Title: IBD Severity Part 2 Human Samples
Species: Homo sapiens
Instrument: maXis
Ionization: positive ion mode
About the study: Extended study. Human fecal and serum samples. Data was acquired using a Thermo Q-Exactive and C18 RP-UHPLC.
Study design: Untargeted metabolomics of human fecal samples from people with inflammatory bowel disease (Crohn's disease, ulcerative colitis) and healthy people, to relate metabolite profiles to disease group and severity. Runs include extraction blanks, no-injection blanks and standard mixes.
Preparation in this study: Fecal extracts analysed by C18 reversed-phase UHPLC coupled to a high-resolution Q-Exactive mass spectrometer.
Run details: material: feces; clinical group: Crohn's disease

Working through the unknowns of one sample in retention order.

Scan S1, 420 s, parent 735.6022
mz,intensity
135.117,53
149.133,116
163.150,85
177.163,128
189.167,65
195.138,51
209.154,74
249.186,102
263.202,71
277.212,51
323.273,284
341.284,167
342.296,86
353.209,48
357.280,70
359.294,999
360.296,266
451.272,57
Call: Tentatively CC(CCC(=O)OC1CCC2(C)C(CCC3C2CCC2(C)C(C(C)CCC(=O)O)CCC32)C1)C1CCC2C3CCC4CC(O)CCC4(C)C3CCC12C or a related isomer (C48H78O5, [M+H]+). Confidence 0.51.
Structure candidates for C48H78O5 [M+H]+, most likely first: 0.25 CC(CCC(=O)OC1CCC2(C)C(CCC3C2CCC2(C)C(C(C)CCC(=O)O)CCC32)C1)C1CCC2C3CCC4CC(O)CCC4(C)C3CCC12C; 0.04 CC(CCC(=O)OC(=O)CCC(C)C1CCC2C3CCC4CC(O)CCC4(C)C3CCC12C)C1CCC2C3CCC4CC(O)CCC4(C)C3CCC12C; 0.71 other
Annotated peaks: m/z 359.294 C24H39O2+; m/z 357.280 C24H37O2+; m/z 353.209 C23H29O3+; m/z 341.284 C24H37O+; m/z 323.273 C24H35+; m/z 277.212 C18H29O2+; m/z 249.186 C16H25O2+; m/z 209.154 C13H21O2+; m/z 195.138 C12H19O2+; m/z 177.163 C13H21+; m/z 149.133 C11H17+; m/z 135.117 C10H15+

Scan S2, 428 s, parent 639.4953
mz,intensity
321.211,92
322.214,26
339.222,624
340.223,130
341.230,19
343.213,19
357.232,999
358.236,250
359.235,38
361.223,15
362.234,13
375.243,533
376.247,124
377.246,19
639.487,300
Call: Ion formula probably C36H67N2O7+. This spectrum alone may not be enough to confirm it.

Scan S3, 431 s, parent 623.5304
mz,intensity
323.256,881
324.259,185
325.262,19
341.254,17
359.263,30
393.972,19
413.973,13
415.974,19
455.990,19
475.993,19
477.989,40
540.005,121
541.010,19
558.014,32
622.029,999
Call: The ion is C36H72NaO6+. A better scan would help confirm this. Much of the strong signal is not assigned to this ion.

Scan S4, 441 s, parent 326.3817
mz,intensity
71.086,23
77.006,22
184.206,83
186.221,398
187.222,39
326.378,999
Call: Tentatively Didecyl-dimethylammonium, CCCCCCCCCC[N+](C)(C)CCCCCCCCCC or a related isomer (C22H48N, [M]+). A better scan would help confirm this. Confidence 0.53.
Structure candidates for C22H48N [M]+, most likely first: 0.53 Didecyl-dimethylammonium, CCCCCCCCCC[N+](C)(C)CCCCCCCCCC; 0.47 other
Annotated peaks: m/z 326.378 C22H48N+ precursor; m/z 186.221 C12H28N+ (C10H20 lost); m/z 184.206 C12H26N+ (C10H22 lost); m/z 71.086 C5H11+

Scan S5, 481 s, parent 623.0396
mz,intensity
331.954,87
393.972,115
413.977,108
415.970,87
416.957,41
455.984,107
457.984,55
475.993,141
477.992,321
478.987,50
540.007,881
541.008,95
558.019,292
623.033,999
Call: Reads as inorganic or metal-containing ion. A better scan would help confirm this. Confidence 0.76.

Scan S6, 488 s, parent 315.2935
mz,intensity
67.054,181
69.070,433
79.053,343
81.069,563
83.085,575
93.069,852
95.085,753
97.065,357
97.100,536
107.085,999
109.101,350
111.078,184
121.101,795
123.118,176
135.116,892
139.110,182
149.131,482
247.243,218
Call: Ion formula probably C19H39O3+. This ion alone may not settle the call. Confidence 0.67.
Annotated peaks: m/z 247.243 C18H31+ (CH8O3 lost); m/z 149.131 C11H17+ (C8H22O3 lost); m/z 139.110 C9H15O+ (C10H24O2 lost); m/z 135.116 C10H15+ (C9H24O3 lost); m/z 123.118 C9H15+ (C10H24O3 lost); m/z 121.101 C9H13+ (C10H26O3 lost); m/z 111.078 C7H11O+; m/z 109.101 C8H13+; m/z 107.085 C8H11+; m/z 97.100 C7H13+; m/z 97.065 C6H9O+; m/z 95.085 C7H11+; m/z 93.069 C7H9+; m/z 83.085 C6H11+; m/z 81.069 C6H9+; m/z 79.053 C6H7+; m/z 69.070 C5H9+; m/z 67.054 C5H7+

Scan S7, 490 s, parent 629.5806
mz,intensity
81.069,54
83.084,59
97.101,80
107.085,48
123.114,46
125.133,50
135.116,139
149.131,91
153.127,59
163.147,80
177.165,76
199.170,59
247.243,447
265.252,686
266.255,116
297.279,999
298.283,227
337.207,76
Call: Ion formula probably C38H77O6+. A better scan would help confirm this. Confidence 0.75.
Annotated peaks: m/z 297.279 C19H37O2+; m/z 265.252 C18H33O+; m/z 247.243 C18H31+; m/z 199.170 C12H23O2+; m/z 163.147 C12H19+; m/z 153.127 C10H17O+; m/z 149.131 C11H17+; m/z 135.116 C10H15+; m/z 125.133 C9H17+; m/z 107.085 C8H11+; m/z 97.101 C7H13+; m/z 83.084 C6H11+; m/z 81.069 C6H9+

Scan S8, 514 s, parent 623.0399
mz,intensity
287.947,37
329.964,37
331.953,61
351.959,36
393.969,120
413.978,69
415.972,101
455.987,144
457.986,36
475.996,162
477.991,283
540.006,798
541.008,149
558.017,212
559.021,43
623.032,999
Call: Reads as inorganic or metal-containing ion. A better scan would help confirm this. Confidence 0.74.

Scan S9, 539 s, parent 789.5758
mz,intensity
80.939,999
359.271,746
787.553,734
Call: Ion formula probably C48H78NaO7+. This ion alone may not settle the call.

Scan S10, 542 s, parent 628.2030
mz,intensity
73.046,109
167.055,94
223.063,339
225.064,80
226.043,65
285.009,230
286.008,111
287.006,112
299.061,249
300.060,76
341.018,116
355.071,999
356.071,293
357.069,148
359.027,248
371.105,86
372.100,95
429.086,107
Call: Reads as siloxane background ion. A better scan would help confirm this. Confidence 0.90.

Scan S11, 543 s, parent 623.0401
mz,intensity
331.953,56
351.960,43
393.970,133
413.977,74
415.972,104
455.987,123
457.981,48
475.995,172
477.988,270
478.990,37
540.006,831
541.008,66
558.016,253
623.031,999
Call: Reads as inorganic or metal-containing ion. A better scan would help confirm this. Confidence 0.75.

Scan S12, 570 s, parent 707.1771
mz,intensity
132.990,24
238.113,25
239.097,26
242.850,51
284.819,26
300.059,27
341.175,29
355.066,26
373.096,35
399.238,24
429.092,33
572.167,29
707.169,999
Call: Ion formula probably C30H36NaO18+. This ion alone may not settle the call.

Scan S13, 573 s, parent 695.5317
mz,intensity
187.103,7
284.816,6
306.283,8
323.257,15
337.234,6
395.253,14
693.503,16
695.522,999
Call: Ion formula probably C42H72NaO6+.

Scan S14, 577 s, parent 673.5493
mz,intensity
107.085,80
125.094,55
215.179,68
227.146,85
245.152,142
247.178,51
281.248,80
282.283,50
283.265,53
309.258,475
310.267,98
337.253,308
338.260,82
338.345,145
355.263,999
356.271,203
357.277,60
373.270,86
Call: C42H73O6+; most likely C42H72O6 as [M+H]+. No structure assigned. A better scan would help confirm this. Confidence 0.71.
Annotated peaks: m/z 373.270 C24H37O3+; m/z 355.263 C24H35O2+; m/z 337.253 C24H33O+; m/z 309.258 C23H33+; m/z 283.265 C18H35O2+; m/z 281.248 C18H33O2+; m/z 245.152 C16H21O2+; m/z 215.179 C16H23+; m/z 125.094 C8H13O+; m/z 107.085 C8H11+

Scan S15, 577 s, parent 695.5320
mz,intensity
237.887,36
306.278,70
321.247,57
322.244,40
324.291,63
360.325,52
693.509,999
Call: Ion formula probably C42H72NaO6+. A better scan would help confirm this.

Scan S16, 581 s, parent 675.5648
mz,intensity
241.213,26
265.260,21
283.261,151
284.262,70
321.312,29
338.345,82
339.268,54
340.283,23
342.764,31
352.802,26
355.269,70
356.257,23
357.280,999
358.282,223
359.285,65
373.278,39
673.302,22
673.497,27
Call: C42H75O6+; most likely C42H74O6 as [M+H]+. No structure assigned. A better scan would help confirm this. Confidence 0.76.
Structure candidates for C42H74O6 [M+H]+, most likely first: 0.06 CCCCCCC(O)CCCCCCCCCCC(=O)OC1CCC2(C)C(CCC3C2CC(O)C2(C)C(C(C)CCC(=O)O)CCC32)C1 (in silico); 0.04 CCCCCCC(O)CCCCCCCCCCC(=O)OC1CCC2(C)C(C1)CC(O)C1C2CCC2(C)C(C(C)CCC(=O)O)CCC12 (in silico); 0.90 other
Annotated peaks: m/z 357.280 C24H37O2+; m/z 339.268 C24H35O+; m/z 283.261 C18H35O2+

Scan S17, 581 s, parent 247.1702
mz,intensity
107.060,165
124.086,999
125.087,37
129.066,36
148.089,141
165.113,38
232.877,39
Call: Ion formula probably C12H19N6+. Confidence 0.74.
Annotated peaks: m/z 124.086 C6H10N3+ (C6H9N3 lost); m/z 107.060 C6H7N2+ (C6H12N4 lost)

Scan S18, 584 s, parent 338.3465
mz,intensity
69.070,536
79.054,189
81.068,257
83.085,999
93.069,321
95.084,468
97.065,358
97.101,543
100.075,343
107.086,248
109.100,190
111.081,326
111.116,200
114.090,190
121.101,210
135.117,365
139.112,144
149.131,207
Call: Ion formula probably C22H44NO+. A better scan would help confirm this. Confidence 0.73.
Annotated peaks: m/z 149.131 C11H17+ (C11H27NO lost); m/z 139.112 C9H15O+ (C13H29N lost); m/z 135.117 C10H15+; m/z 121.101 C9H13+; m/z 114.090 C6H12NO+; m/z 111.116 C8H15+; m/z 111.081 C7H11O+; m/z 109.100 C8H13+; m/z 107.086 C8H11+; m/z 100.075 C5H10NO+; m/z 97.101 C7H13+; m/z 97.065 C6H9O+; m/z 95.084 C7H11+; m/z 93.069 C7H9+; m/z 83.085 C6H11+; m/z 81.068 C6H9+; m/z 79.054 C6H7+; m/z 69.070 C5H9+

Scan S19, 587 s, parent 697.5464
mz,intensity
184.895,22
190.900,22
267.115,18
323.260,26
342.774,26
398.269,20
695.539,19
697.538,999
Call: Ion formula probably C42H74NaO6+. A better scan would help confirm this.

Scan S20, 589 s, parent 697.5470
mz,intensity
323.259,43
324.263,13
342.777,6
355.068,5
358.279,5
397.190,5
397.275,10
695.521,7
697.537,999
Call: Ion formula probably C42H74NaO6+. This ion alone may not settle the call. Confidence 0.71.
Annotated peaks: m/z 697.537 C42H74NaO6+ precursor; m/z 323.259 C20H35O3+

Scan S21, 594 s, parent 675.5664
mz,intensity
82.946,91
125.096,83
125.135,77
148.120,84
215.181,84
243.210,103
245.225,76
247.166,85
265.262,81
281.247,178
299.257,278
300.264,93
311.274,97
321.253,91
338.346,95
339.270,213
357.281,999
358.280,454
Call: Ion formula probably C42H75O6+. A better scan would help confirm this.

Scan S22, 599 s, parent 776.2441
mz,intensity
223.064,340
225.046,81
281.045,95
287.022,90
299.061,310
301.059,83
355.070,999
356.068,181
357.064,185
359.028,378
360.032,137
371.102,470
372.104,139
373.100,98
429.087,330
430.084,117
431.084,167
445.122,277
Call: Reads as siloxane background ion. Confidence 0.95.

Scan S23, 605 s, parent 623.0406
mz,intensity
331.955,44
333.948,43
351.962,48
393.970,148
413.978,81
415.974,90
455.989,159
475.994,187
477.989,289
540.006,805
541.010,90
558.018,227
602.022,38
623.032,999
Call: Reads as inorganic or metal-containing ion. A better scan would help confirm this. Confidence 0.75.

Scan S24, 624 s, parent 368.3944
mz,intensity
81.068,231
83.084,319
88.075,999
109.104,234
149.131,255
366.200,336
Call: Ion formula probably C24H50NO+. A better scan would help confirm this. Confidence 0.74.
Structure candidates, most likely first: 0.11 4-icosylmorpholine, CCCCCCCCCCCCCCCCCCCCN1CCOCC1 as [M+H]+; 0.10 cethexonium, CCCCCCCCCCCCCCCC[N+](C)(C)C1CCCCC1O as [M]+; 0.04 N-docosylacetamide, CCCCCCCCCCCCCCCCCCCCCCNC(C)=O as [M+H]+; 0.75 other
Annotated peaks: m/z 149.131 C11H17+; m/z 88.075 C4H10NO+; m/z 83.084 C6H11+; m/z 81.068 C6H9+

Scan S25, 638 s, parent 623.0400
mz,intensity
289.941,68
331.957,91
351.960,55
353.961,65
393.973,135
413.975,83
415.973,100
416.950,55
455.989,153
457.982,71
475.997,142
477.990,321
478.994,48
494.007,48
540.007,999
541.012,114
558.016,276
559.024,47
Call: Reads as inorganic or metal-containing ion. A better scan would help confirm this. Confidence 0.75.
